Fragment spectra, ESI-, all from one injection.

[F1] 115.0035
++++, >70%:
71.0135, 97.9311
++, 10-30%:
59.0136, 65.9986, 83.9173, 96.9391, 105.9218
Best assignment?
Likely Fumaric acid, O=C(O)C=CC(=O)O (C4H4O4, [M-H]-). Some main peaks are unassigned, so the spectrum may be mixed. Retention 195 s. Energy setting: 35.

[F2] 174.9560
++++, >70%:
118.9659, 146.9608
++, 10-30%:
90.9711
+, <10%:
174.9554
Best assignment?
Probably not a sample metabolite as such: calcium adduct ion, CaC3H3O6-. (p = 0.89). Retention 197 s. Energy setting: 35.

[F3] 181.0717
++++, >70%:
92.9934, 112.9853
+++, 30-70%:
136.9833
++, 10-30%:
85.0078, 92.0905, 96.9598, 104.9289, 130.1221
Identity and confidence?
Best ion formula, uncertain: C6H13O6-. Some main peaks are unassigned, so the spectrum may be mixed. Retention 196 s. Energy setting: 35.

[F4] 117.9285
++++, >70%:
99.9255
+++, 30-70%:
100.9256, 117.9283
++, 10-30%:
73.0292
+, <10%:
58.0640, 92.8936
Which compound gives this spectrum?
Reads as inorganic or metal-containing ion. (p = 0.80). Retention 196 s. Energy setting: 35.

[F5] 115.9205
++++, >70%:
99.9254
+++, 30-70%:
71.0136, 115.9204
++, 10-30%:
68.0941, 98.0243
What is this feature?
Reads as inorganic or metal-containing ion. This scan alone may not settle the call. (p = 0.78). Retention 196 s. Energy setting: 35.

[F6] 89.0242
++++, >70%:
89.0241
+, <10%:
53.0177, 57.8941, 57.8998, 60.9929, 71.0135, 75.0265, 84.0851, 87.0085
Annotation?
Likely Lactic acid, CC(O)C(=O)O (C3H6O3, [M-H]-). Retention 195 s. Energy setting: 35.

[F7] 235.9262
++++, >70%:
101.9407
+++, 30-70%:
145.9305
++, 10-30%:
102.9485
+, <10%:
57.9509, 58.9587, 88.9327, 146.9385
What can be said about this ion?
Reads as inorganic or metal-containing ion. (p = 0.80). Retention 197 s. Energy setting: 35.

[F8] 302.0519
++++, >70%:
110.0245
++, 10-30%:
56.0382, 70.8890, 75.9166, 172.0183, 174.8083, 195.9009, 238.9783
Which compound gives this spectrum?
Composition C11H12NO9-; not identified further. Another ion of the same compound would help confirm this. Some main peaks are unassigned, so the spectrum may be mixed. Retention 197 s. Energy setting: 35.

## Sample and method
Species: Homo sapiens
Instrument: Thermo Fusion Tribrid Orbitrap
Preparation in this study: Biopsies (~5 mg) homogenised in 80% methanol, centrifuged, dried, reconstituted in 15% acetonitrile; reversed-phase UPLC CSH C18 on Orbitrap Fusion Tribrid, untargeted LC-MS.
Run details: treatment: none (non-IBD control); material: colon biopsy; clinical group: non-IBD control; factor: Control; sample source: Biopsy
Dataset: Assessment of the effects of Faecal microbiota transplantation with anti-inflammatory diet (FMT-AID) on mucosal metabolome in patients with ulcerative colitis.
